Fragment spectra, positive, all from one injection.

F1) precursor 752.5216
119.086: 36 / 184.073: 510 / 203.182: 49 / 251.238: 31 / 325.274: 193 = C20H37O3+ / 326.281: 34 / 330.277: 37 / 361.271: 62 / 611.503: 823 = C40H67O4+ / 612.506: 395 / 613.509: 111 / 750.586: 1000 / 752.517: 42 = C42H75NO8P+ precursor
Annotation: Composition C42H75NO8P+; not identified further. Class: Glycerophospholipids. Elutes at 11.0 min.

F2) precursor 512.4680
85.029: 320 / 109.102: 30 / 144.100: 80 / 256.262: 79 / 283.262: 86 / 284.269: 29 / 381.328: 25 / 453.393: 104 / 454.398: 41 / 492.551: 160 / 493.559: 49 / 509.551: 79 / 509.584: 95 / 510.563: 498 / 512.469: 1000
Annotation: Composition C31H62NO4+; not identified further. Elutes at 11.1 min.

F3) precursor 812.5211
120.966: 257 / 146.981: 257 = C2H5NaO4P+ / 164.008: 626 = C2H8NNaO4P+ / 184.073: 507 / 441.235: 61 / 487.223: 94 = C25H37NaO6P+ / 623.502: 57 / 631.469: 306 / 632.474: 153 / 649.519: 338 / 650.523: 132 / 671.500: 1000 / 672.507: 480 / 673.508: 120 / 675.542: 49 / 755.464: 203 = C42H69NaO8P+ (C3H7N lost) / 756.469: 98 / 769.478: 547 = C43H71NaO8P+ (C2H5N lost) / 770.479: 299 / 771.481: 61 / 809.494: 62 / 812.521: 833 = C45H76NNaO8P+ precursor
Annotation: Best ion formula, uncertain: C45H76NNaO8P+. Class: Glycerophospholipids. Elutes at 11.2 min.

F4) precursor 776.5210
146.982: 181 = C2H5NaO4P+ / 184.073: 1000 / 185.077: 54 / 285.242: 31 / 571.470: 65 = C35H64NaO4+ / 572.477: 31 / 593.455: 318 / 594.458: 126 / 637.516: 34 / 717.447: 211 = C39H67NaO8P+ (C3H9N lost) / 718.447: 79 / 719.452: 32 / 776.519: 290 = C42H76NNaO8P+ precursor
Annotation: Best ion formula, uncertain: C42H76NNaO8P+. Class: Glycerophospholipids. Elutes at 11.4 min.

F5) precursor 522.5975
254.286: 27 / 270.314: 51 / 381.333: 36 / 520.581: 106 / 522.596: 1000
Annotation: Composition C36H76N+; not identified further. Elutes at 11.5 min.

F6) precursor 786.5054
120.965: 43 / 164.008: 153 = C2H8NNaO4P+ / 184.073: 508 / 265.253: 59 = C18H33O+ / 339.290: 37 / 354.279: 41 = C24H36NO+ / 385.274: 39 / 605.455: 48 / 623.501: 88 / 624.505: 31 / 645.485: 232 = C41H66NaO4+ / 646.492: 124 / 649.520: 1000 = C39H72NO4P+• / 650.525: 301 / 729.446: 44 = C40H67NaO8P+ (C3H7N lost) / 730.452: 36 / 743.463: 109 = C41H69NaO8P+ (C2H5N lost) / 744.460: 61 = C40H68NNaO8P+ (C3H6 lost) / 786.505: 212 = C43H74NNaO8P+ precursor
Annotation: Best ion formula, uncertain: C43H74NNaO8P+. Class: Glycerophospholipids. Elutes at 11.6 min.

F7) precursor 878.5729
86.096: 49 = C5H12N+ / 146.982: 191 / 184.073: 1000 / 185.075: 60 / 673.514: 43 / 674.525: 33 / 695.505: 395 = C47H67O4+ / 696.505: 212 / 697.502: 60 / 804.556: 110 / 805.563: 46 / 814.532: 43 / 819.495: 252 = C49H72O8P+ (C3H9N lost) / 820.496: 109 / 875.567: 152 / 876.072: 191 / 876.564: 111 / 877.069: 32 / 878.564: 386 = C52H81NO8P+ precursor
Annotation: Tentatively the lipid PC 44:12 (C52H80NO8P, [M+H]+). Elutes at 11.6 min.

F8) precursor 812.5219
120.965: 207 / 146.983: 416 = C2H5NaO4P+ / 164.008: 483 = C2H8NNaO4P+ / 184.072: 329 / 262.253: 132 = C18H32N+ / 487.220: 94 / 609.493: 98 / 631.471: 551 / 632.472: 239 / 649.518: 251 / 650.520: 123 / 671.500: 1000 / 672.504: 497 / 673.518: 99 / 675.531: 130 = C43H72NaO4+ / 755.462: 491 = C42H69NaO8P+ (C3H7N lost) / 756.469: 214 = C42H70NaO8P+• / 769.478: 521 = C43H71NaO8P+ (C2H5N lost) / 770.483: 267 / 771.482: 92 / 809.493: 106 / 812.521: 928 = C45H76NNaO8P+ precursor
Annotation: Composition C45H76NNaO8P+; not identified further. Class: Glycerophospholipids. Elutes at 11.8 min.

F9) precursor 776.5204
146.982: 366 = C2H5NaO4P+ / 164.008: 50 = C2H8NNaO4P+ / 184.073: 1000 / 185.077: 88 / 285.241: 54 / 489.235: 35 / 571.473: 141 = C37H63O4+ / 593.454: 515 / 594.458: 163 / 595.465: 56 / 633.488: 63 / 637.520: 75 / 638.521: 34 / 717.447: 337 = C39H67NaO8P+ (C3H9N lost) / 718.447: 155 / 719.456: 39 / 731.456: 40 / 774.508: 48 / 776.521: 542 = C42H76NNaO8P+ precursor
Annotation: Best ion formula, uncertain: C42H76NNaO8P+. Class: Glycerophospholipids. Elutes at 11.9 min.

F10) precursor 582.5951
281.296: 271 = C18H37N2+ / 282.280: 1000 = C18H36NO+ / 283.283: 235 / 299.306: 602 = C18H39N2O+ / 300.309: 121 / 537.538: 263 = C34H69N2O2+ (C2H7N lost) / 538.537: 106 / 539.543: 31
Annotation: Likely N-[2-(hexadecanoylamino)ethyl]octadecanamide, CCCCCCCCCCCCCCCCCC(=O)NCCNC(=O)CCCCCCCCCCCCCCC or a close isomer (C36H72N2O2, [M+NH4]+). Elutes at 12.0 min.
Structure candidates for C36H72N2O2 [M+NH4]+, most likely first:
- N-[2-(hexadecanoylamino)ethyl]octadecanamide, CCCCCCCCCCCCCCCCCC(=O)NCCNC(=O)CCCCCCCCCCCCCCC: 71%
- not listed: 29%

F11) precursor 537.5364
281.295: 192 = C18H37N2+ / 282.279: 1000 = C18H36NO+ / 283.283: 235 / 299.305: 252 = C18H39N2O+ / 300.307: 55 / 537.539: 39 = C34H69N2O2+ precursor
Annotation: [M+H]+ of C34H68N2O2; a weak lead is N-[2-(hexadecanoylamino)ethyl]hexadecanamide, CCCCCCCCCCCCCCCC(=O)NCCNC(=O)CCCCCCCCCCCCCCC or something close to it. Class: Fatty Acyls. Elutes at 12.0 min.
Structure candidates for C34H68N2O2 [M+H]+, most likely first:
- N-[2-(hexadecanoylamino)ethyl]hexadecanamide, CCCCCCCCCCCCCCCC(=O)NCCNC(=O)CCCCCCCCCCCCCCC: 68%
- not listed: 32%

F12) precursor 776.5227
146.981: 171 = C2H5NaO4P+ / 184.073: 1000 / 185.075: 54 / 571.467: 52 / 593.455: 209 / 594.460: 114 / 637.520: 34 / 717.447: 157 = C39H67NaO8P+ (C3H9N lost) / 718.452: 73 / 776.523: 217 = C42H76NNaO8P+ precursor
Annotation: Best ion formula, uncertain: C42H76NNaO8P+. Class: Glycerophospholipids. Elutes at 12.0 min.

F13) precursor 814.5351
120.966: 205 / 146.981: 612 = C2H5NaO4P+ / 164.009: 457 = C2H8NNaO4P+ / 184.074: 905 / 441.241: 113 / 609.487: 159 / 631.470: 961 / 632.473: 477 / 633.483: 122 = C33H71NaO7P+ / 649.519: 246 / 671.500: 846 / 672.506: 372 / 673.508: 109 / 675.537: 413 = C41H74NO4P+• / 676.534: 173 / 755.463: 644 = C42H69NaO8P+ (C3H9N lost) / 756.466: 252 / 757.471: 106 / 769.480: 527 = C43H71NaO8P+ (C2H7N lost) / 770.482: 237 / 812.521: 763 / 814.535: 1000 = C45H78NNaO8P+ precursor
Annotation: Best ion formula, uncertain: C45H78NNaO8P+. Class: Glycerophospholipids. Elutes at 12.0 min.

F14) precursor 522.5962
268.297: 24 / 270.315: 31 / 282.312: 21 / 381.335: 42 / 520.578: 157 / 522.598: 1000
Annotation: Best ion formula, uncertain: C36H76N+. Elutes at 12.0 min.

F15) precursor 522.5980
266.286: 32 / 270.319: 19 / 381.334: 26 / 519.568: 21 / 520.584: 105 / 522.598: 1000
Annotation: Composition C36H76N+; not identified further. Elutes at 12.0 min.

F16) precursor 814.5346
86.098: 101 / 146.982: 495 = C2H5NaO4P+ / 164.009: 202 = C2H8NNaO4P+ / 184.073: 788 / 609.491: 197 = C43H63NO+• / 610.492: 79 / 631.471: 898 / 632.474: 389 / 633.482: 100 / 649.516: 76 / 671.501: 298 / 672.504: 116 / 675.537: 194 = C41H74NO4P+• / 676.539: 93 / 752.471: 67 / 755.465: 729 = C42H69NaO8P+ (C3H9N lost) / 756.469: 298 / 757.471: 109 / 769.479: 166 = C43H71NaO8P+ (C2H7N lost) / 770.480: 101 / 812.520: 293 / 814.535: 1000 = C45H78NNaO8P+ precursor
Annotation: Best ion formula, uncertain: C45H78NNaO8P+. Class: Glycerophospholipids. Elutes at 12.3 min.

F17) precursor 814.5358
86.097: 104 = C5H12N+ / 120.966: 61 / 146.982: 664 = C2H5NaO4P+ / 164.008: 139 = C2H8NNaO4P+ / 184.074: 895 / 609.488: 199 / 610.492: 135 = C34H70NNaO4P+ / 631.470: 1000 / 632.474: 466 / 633.481: 114 / 649.523: 80 / 671.503: 288 / 672.504: 118 / 675.535: 169 / 676.535: 56 / 755.461: 765 = C42H69NaO8P+ (C3H9N lost) / 756.465: 313 / 757.467: 117 / 769.479: 144 = C43H71NaO8P+ (C2H7N lost) / 770.482: 73 / 812.521: 244 / 814.536: 956 = C45H78NNaO8P+ precursor
Annotation: Best ion formula, uncertain: C45H78NNaO8P+. Class: Glycerophospholipids. Elutes at 12.3 min.

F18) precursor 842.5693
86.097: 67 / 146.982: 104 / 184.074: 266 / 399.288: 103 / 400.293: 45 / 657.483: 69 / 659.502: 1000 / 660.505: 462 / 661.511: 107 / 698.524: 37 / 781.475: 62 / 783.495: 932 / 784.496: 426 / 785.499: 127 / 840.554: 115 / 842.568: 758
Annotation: Precursor loses C3H9N to 783.495. Low-mass fragments fit 86.097 C5H12N+. Elutes at 12.4 min.

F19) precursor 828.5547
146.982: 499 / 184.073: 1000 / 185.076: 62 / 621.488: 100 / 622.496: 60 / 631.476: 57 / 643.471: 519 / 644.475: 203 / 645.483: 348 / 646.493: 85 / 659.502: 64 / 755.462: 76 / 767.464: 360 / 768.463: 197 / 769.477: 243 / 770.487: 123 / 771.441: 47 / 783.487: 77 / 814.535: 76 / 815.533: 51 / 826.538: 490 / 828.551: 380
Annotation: Best ion formula, uncertain: C48H79NO8P+. The call may need more than this one scan. Elutes at 12.4 min.

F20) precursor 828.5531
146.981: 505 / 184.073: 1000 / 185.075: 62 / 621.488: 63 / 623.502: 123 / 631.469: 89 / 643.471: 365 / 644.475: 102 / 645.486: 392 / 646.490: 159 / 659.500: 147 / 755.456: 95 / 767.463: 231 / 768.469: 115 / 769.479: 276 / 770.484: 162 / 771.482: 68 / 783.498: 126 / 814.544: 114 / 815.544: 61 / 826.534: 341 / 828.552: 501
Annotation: Precursor loses C2H7N to 783.498, C3H9N to 769.479. Elutes at 12.5 min.

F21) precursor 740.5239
121.103: 32 / 146.984: 42 = C4H4O4P+ / 184.074: 1000 / 185.079: 98 / 203.178: 59 / 239.237: 56 = C16H31O+ / 313.271: 199 / 314.282: 32 / 330.284: 80 / 361.271: 53 / 362.278: 32 / 599.508: 542 / 600.511: 238 / 601.472: 31 / 601.519: 77 = C39H69O4+ / 738.549: 106
Annotation: Composition C41H75NO8P+; not identified further. Class: Glycerophospholipids. A better scan would help confirm this. Elutes at 12.5 min.

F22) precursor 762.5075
120.967: 69 / 146.983: 38 / 164.009: 175 = C2H8NNaO4P+ / 184.073: 1000 / 185.077: 47 / 313.278: 58 / 339.290: 41 = C21H39O3+ / 577.465: 33 / 599.508: 95 / 600.505: 50 / 621.487: 235 / 622.489: 112 / 623.503: 156 / 624.504: 62 / 625.522: 175 / 626.525: 41 / 701.450: 81 = C39H67NaO7P+ (C2H7NO lost) / 702.453: 37 / 719.465: 166 = C39H69NaO8P+ (C2H5N lost) / 720.466: 86 / 760.513: 51 / 762.506: 240 = C41H74NNaO8P+ precursor
Annotation: Best ion formula, uncertain: C41H74NNaO8P+. Class: Glycerophospholipids. Elutes at 12.6 min.

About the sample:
Source given for the study: food metagenome
Mass spectrometer: maXis
Preparation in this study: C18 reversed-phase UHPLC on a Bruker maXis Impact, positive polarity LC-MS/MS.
Material: fish
Setting: food
Method: maXis Impact C18 RP-UHPLC positive mode
Dataset: GFOP CMI workshop test data
MassIVE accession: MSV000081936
